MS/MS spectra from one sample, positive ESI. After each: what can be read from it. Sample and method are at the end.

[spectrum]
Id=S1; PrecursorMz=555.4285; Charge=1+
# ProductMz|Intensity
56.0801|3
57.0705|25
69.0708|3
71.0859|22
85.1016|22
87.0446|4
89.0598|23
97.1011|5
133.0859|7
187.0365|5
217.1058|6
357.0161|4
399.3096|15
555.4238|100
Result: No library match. No formula scored well. Fragments with one fitting formula: 133.0859 C6H13O3+, 97.1011 C7H13+, 89.0598 C4H9O2+, 87.0446 C4H7O2+, 85.1016 C6H13+, 71.0859 C5H11+, 57.0705 C4H9+. RT = 8.7 min

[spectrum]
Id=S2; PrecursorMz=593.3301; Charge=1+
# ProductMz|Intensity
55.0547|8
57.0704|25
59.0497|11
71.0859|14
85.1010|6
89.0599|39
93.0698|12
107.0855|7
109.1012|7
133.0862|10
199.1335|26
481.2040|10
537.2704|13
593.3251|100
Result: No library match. Formula candidates: C30H50NaO10+ (85% of fragment height); C32H49O10+ (81% of fragment height). Fragments with one fitting formula: 133.0862 C6H13O3+, 109.1012 C8H13+, 107.0855 C8H11+, 93.0698 C7H9+, 89.0599 C4H9O2+, 85.1010 C6H13+, 71.0859 C5H11+, 59.0497 C3H7O+, 57.0704 C4H9+, 55.0547 C4H7+. RT = 8.7 min

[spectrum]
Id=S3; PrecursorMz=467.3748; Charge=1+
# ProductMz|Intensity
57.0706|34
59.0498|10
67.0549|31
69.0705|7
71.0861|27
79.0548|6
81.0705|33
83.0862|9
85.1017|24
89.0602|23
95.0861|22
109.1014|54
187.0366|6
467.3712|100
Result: Ion formula probably C28H51O5+. (p = 0.81). RT = 8.8 min.
Peak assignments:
57.0706: C4H9+
59.0498: C3H7O+
67.0549: C5H7+
69.0705: C5H9+
71.0861: C5H11+
79.0548: C6H7+
81.0705: C6H9+
83.0862: C6H11+
85.1017: C6H13+
95.0861: C7H11+
109.1014: C8H13+
467.3712: precursor

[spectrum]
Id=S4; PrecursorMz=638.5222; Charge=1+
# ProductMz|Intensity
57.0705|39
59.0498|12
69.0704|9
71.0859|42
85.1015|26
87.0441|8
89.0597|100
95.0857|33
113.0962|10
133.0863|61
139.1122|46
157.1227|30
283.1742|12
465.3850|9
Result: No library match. Formula candidates: C34H72NO9+ (87% of fragment height). Fragments with one fitting formula: 157.1227 C9H17O2+, 139.1122 C9H15O+, 133.0863 C6H13O3+, 113.0962 C7H13O+, 95.0857 C7H11+, 89.0597 C4H9O2+, 87.0441 C4H7O2+, 85.1015 C6H13+, 71.0859 C5H11+, 69.0704 C5H9+, 59.0498 C3H7O+, 57.0705 C4H9+. RT = 8.6 min

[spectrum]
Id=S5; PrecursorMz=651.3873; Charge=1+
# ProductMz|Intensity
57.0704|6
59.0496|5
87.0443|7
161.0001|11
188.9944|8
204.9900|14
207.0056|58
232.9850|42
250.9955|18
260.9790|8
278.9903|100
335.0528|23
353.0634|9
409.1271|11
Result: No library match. Formula candidates: C32H60O11P+ (97% of fragment height); C37H56NaO8+ (97% of fragment height). Fragments with one fitting formula: 87.0443 C4H7O2+, 57.0704 C4H9+. RT = 8.7 min

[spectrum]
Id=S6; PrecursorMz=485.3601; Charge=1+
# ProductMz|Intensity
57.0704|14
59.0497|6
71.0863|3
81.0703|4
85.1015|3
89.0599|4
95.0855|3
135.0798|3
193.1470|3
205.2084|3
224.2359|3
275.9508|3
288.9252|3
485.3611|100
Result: Ion C29H50NaO4+, likely [M+Na]+ of C29H50O4; structure open. This ion alone may not settle the call. (p = 0.81). RT = 8.6 min.
Peak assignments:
57.0704: C4H9+
59.0497: C3H7O+
71.0863: C5H11+
81.0703: C6H9+
85.1015: C6H13+
95.0855: C7H11+
135.0798: C9H11O+
485.3611: precursor

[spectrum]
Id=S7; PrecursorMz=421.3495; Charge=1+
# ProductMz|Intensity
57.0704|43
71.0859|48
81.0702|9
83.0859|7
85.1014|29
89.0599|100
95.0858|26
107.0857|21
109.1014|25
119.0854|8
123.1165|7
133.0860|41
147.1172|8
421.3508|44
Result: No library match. No formula scored well. Fragments with one fitting formula: 147.1172 C11H15+, 133.0860 C6H13O3+, 123.1165 C9H15+, 119.0854 C9H11+, 109.1014 C8H13+, 107.0857 C8H11+, 95.0858 C7H11+, 89.0599 C4H9O2+, 85.1014 C6H13+, 83.0859 C6H11+, 81.0702 C6H9+, 71.0859 C5H11+, 57.0704 C4H9+. RT = 8.6 min

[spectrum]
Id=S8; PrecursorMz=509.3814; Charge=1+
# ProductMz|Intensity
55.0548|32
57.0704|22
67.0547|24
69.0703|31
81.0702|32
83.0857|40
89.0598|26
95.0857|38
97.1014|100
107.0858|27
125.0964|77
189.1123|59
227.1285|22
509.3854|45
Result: Ion formula probably C30H53O6+. (p = 0.59). RT = 8.5 min.
Peak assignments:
55.0548: C4H7+
57.0704: C4H9+
67.0547: C5H7+
69.0703: C5H9+
81.0702: C6H9+
83.0857: C6H11+
95.0857: C7H11+
97.1014: C7H13+
107.0858: C8H11+
125.0964: C8H13O+
189.1123: C9H17O4+
227.1285: C12H19O4+
509.3854: precursor

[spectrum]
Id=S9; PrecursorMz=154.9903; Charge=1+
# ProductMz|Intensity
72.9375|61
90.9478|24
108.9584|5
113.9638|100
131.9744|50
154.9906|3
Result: Likely inorganic or metal-containing ion. (p = 0.80). RT = 8.5 min

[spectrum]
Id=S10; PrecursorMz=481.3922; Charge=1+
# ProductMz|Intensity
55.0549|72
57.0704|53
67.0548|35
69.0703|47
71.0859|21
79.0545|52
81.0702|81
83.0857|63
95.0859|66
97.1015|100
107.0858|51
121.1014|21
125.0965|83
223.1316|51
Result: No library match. No formula scored well. Fragments with one fitting formula: 125.0965 C8H13O+, 121.1014 C9H13+, 107.0858 C8H11+, 97.1015 C7H13+, 95.0859 C7H11+, 83.0857 C6H11+, 81.0702 C6H9+, 79.0545 C6H7+, 71.0859 C5H11+, 69.0703 C5H9+, 67.0548 C5H7+, 57.0704 C4H9+, 55.0549 C4H7+. RT = 8.6 min

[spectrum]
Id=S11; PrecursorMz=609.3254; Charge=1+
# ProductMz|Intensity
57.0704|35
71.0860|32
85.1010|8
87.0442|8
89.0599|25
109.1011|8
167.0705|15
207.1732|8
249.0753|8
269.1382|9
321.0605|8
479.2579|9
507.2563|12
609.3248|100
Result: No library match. Formula candidates: C30H50NaO11+ (83% of fragment height). Fragments with one fitting formula: 109.1011 C8H13+, 89.0599 C4H9O2+, 87.0442 C4H7O2+, 85.1010 C6H13+, 71.0860 C5H11+, 57.0704 C4H9+. RT = 8.5 min

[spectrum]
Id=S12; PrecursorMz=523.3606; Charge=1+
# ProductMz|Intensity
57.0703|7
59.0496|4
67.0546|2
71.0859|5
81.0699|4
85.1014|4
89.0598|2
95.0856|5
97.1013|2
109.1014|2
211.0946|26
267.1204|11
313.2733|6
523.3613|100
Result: Ion formula probably C28H52NaO7+. (p = 0.52). RT = 8.4 min.
Peak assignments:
57.0703: C4H9+
59.0496: C3H7O+
67.0546: C5H7+
71.0859: C5H11+
81.0699: C6H9+
85.1014: C6H13+
95.0856: C7H11+
97.1013: C7H13+
109.1014: C8H13+
211.0946: C9H16NaO4+
267.1204: C12H20NaO5+
313.2733: C19H37O3+
523.3613: precursor

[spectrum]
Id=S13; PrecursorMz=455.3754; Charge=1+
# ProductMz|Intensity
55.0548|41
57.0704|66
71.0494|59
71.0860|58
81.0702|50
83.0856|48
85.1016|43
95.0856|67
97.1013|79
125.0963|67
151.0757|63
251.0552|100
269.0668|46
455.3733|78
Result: Ion formula probably C27H51O5+. (p = 0.88). RT = 8.5 min.
Peak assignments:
55.0548: C4H7+
57.0704: C4H9+
71.0494: C4H7O+
71.0860: C5H11+
81.0702: C6H9+
83.0856: C6H11+
85.1016: C6H13+
95.0856: C7H11+
97.1013: C7H13+
125.0963: C8H13O+
151.0757: C9H11O2+
455.3733: precursor

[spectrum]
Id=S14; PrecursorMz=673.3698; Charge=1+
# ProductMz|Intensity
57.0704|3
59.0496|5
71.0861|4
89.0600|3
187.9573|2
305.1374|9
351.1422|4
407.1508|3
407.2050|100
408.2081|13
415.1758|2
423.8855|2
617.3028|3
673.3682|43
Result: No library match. Formula candidates: C39H54NaO8+ (78% of fragment height). RT = 8.6 min

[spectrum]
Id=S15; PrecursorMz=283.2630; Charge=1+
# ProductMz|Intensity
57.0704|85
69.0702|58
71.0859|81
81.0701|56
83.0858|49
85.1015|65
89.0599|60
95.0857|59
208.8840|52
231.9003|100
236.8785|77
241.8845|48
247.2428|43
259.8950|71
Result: Ion formula C18H35O2+; adduct and structure open. (p = 1.00). RT = 8.5 min.
Peak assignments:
57.0704: C4H9+
69.0702: C5H9+
71.0859: C5H11+
81.0701: C6H9+
83.0858: C6H11+
85.1015: C6H13+ (loss of C12H22O2)
95.0857: C7H11+ (loss of C11H24O2)
247.2428: C18H31+ (loss of 2 H2O)

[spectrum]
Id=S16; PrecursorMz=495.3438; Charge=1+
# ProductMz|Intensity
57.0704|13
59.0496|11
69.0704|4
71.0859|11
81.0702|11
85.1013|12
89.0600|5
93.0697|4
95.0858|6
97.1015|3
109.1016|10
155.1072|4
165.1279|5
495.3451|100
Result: Ion formula probably C27H47N2O6+. A better scan would help confirm this. (p = 0.72). RT = 8.6 min.
Peak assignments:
57.0704: C4H9+
59.0496: C3H7O+
69.0704: C5H9+
71.0859: C5H11+
81.0702: C6H9+
85.1013: C6H13+
93.0697: C7H9+
95.0858: C7H11+
97.1015: C7H13+
109.1016: C8H13+
155.1072: C9H15O2+
165.1279: C11H17O+
495.3451: precursor

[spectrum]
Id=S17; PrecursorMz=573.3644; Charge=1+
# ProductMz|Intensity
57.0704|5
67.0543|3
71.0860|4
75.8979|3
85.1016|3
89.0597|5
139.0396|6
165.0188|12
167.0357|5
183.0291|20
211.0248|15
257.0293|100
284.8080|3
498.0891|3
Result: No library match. No formula scored well. Fragments with one fitting formula: 139.0396 C7H7O3+, 89.0597 C4H9O2+, 57.0704 C4H9+. RT = 8.7 min

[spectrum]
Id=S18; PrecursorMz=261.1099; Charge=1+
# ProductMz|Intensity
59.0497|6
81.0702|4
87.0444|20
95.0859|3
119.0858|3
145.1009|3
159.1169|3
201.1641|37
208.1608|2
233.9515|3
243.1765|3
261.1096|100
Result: Ion formula probably C13H18NaO4+. A better scan would help confirm this. RT = 8.7 min

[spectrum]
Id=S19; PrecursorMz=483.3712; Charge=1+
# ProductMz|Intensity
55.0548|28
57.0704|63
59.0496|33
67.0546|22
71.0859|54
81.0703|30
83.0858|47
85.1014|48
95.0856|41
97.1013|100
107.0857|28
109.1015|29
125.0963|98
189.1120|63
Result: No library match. No formula scored well. Fragments with one fitting formula: 125.0963 C8H13O+, 109.1015 C8H13+, 107.0857 C8H11+, 97.1013 C7H13+, 95.0856 C7H11+, 85.1014 C6H13+, 83.0858 C6H11+, 81.0703 C6H9+, 71.0859 C5H11+, 67.0546 C5H7+, 59.0496 C3H7O+, 57.0704 C4H9+, 55.0548 C4H7+. RT = 8.5 min

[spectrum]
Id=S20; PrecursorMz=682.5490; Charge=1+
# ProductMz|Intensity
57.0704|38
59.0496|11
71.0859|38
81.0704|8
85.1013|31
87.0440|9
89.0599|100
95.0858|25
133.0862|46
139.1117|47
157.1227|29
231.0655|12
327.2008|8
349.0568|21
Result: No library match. No formula scored well. Fragments with one fitting formula: 157.1227 C9H17O2+, 139.1117 C9H15O+, 133.0862 C6H13O3+, 95.0858 C7H11+, 89.0599 C4H9O2+, 87.0440 C4H7O2+, 85.1013 C6H13+, 81.0704 C6H9+, 71.0859 C5H11+, 59.0496 C3H7O+, 57.0704 C4H9+. RT = 8.4 min

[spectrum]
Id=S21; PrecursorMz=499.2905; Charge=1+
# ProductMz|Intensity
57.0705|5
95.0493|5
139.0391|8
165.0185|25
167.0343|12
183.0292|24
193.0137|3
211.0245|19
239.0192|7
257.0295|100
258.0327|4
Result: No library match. Formula candidates: C26H43O9+ (95% of fragment height). Under C26H43O9+: fragment formulas: 257.0295 C10H9O8+, 239.0192 C10H7O7+, 211.0245 C9H7O6+, 183.0292 C8H7O5+, 167.0343 C8H7O4+, 165.0185 C8H5O4+, 139.0391 C7H7O3+, 95.0493 C6H7O+, 57.0705 C4H9+. RT = 8.7 min

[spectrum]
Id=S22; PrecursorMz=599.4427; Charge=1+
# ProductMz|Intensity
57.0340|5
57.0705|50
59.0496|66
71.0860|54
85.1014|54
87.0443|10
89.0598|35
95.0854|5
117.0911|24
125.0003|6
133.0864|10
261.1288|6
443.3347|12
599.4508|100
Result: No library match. No formula scored well. Fragments with one fitting formula: 133.0864 C6H13O3+, 117.0911 C6H13O2+, 95.0854 C7H11+, 89.0598 C4H9O2+, 87.0443 C4H7O2+, 85.1014 C6H13+, 71.0860 C5H11+, 59.0496 C3H7O+, 57.0705 C4H9+, 57.0340 C3H5O+. RT = 8.6 min

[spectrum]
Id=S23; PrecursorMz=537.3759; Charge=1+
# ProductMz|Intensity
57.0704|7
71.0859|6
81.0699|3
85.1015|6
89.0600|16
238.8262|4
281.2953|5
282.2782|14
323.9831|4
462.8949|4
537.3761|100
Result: Ion formula probably C29H54NaO7+. RT = 8.7 min.
Peak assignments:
57.0704: C4H9+
71.0859: C5H11+
81.0699: C6H9+
85.1015: C6H13+
537.3761: precursor

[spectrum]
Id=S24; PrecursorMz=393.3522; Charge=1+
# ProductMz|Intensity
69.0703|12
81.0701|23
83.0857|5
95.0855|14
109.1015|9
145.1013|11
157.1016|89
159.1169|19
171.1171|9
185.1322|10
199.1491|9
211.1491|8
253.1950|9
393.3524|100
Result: Ion C29H45+, likely [M+H-2H2O]+ of C29H48O2; structure open. A better scan would help confirm this. (p = 0.72). RT = 8.6 min.
Peak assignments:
69.0703: C5H9+
81.0701: C6H9+
83.0857: C6H11+
95.0855: C7H11+
109.1015: C8H13+
145.1013: C11H13+
157.1016: C12H13+
159.1169: C12H15+
171.1171: C13H15+
185.1322: C14H17+
199.1491: C15H19+ (loss of C14H26)
211.1491: C16H19+ (loss of C13H26)
253.1950: C19H25+ (loss of C10H20)
393.3524: precursor

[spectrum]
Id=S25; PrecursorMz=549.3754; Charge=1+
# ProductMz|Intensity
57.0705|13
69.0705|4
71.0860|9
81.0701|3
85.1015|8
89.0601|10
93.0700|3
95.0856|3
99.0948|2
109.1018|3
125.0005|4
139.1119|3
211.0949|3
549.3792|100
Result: Ion formula probably C30H54NaO7+. RT = 8.5 min.
Peak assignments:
57.0705: C4H9+
69.0705: C5H9+
71.0860: C5H11+
81.0701: C6H9+
85.1015: C6H13+
93.0700: C7H9+
95.0856: C7H11+
109.1018: C8H13+
139.1119: C9H15O+
211.0949: C9H16NaO4+
549.3792: precursor

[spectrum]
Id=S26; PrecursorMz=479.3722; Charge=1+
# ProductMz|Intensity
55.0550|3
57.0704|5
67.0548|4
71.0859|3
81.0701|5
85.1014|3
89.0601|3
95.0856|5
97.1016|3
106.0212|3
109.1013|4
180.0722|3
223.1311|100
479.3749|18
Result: Ion formula probably C27H52NaO5+. A better scan would help confirm this. (p = 0.68). RT = 8.7 min.
Peak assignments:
57.0704: C4H9+
81.0701: C6H9+
95.0856: C7H11+
223.1311: C11H20NaO3+
479.3749: precursor

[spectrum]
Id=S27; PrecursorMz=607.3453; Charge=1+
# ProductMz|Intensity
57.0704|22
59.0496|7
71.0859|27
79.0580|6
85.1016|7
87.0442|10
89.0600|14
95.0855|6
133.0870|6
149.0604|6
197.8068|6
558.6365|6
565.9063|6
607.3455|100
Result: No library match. Formula candidates: C31H52NaO10+ (63% of fragment height). Fragments with one fitting formula: 95.0855 C7H11+, 89.0600 C4H9O2+, 87.0442 C4H7O2+, 85.1016 C6H13+, 71.0859 C5H11+, 59.0496 C3H7O+, 57.0704 C4H9+. RT = 8.7 min

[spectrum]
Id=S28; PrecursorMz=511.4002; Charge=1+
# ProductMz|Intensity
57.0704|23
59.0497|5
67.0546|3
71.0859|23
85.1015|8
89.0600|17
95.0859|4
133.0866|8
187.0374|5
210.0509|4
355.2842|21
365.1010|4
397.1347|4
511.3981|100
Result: Ion formula probably C30H55O6+. A better scan would help confirm this. (p = 0.69). RT = 8.8 min.
Peak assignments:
57.0704: C4H9+
59.0497: C3H7O+
67.0546: C5H7+
71.0859: C5H11+
85.1015: C6H13+
95.0859: C7H11+
355.2842: C21H39O4+ (loss of C9H16O2)
511.3981: precursor

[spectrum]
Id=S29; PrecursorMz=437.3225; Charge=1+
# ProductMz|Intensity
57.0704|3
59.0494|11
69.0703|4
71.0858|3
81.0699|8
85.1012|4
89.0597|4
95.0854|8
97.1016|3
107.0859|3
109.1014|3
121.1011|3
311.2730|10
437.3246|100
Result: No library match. No formula scored well. Fragments with one fitting formula: 121.1011 C9H13+, 109.1014 C8H13+, 107.0859 C8H11+, 97.1016 C7H13+, 95.0854 C7H11+, 89.0597 C4H9O2+, 85.1012 C6H13+, 81.0699 C6H9+, 71.0858 C5H11+, 69.0703 C5H9+, 59.0494 C3H7O+, 57.0704 C4H9+. RT = 8.4 min

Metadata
Sample origin: Homo sapiens
Instrument: Q Exactive
Study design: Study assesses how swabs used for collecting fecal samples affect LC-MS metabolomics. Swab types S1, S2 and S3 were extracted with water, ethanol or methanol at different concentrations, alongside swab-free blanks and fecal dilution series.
Run details: swab type: S2; extract: 90% methanol; method: C18 RP-UHPLC Q Exactive positive; material: feces
Title: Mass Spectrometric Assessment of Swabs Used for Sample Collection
